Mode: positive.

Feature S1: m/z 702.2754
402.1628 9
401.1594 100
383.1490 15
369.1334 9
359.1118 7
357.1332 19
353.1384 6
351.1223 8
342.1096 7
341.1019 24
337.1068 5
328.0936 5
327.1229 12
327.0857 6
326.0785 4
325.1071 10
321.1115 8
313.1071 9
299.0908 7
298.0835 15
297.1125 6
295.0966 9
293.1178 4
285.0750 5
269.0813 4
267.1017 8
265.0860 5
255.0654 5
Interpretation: Ion formula probably C35H44NO14+. Collision energy 27.5.

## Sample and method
Study organism: Schisandra chinensis
Acquired on: Q Exactive
Dataset: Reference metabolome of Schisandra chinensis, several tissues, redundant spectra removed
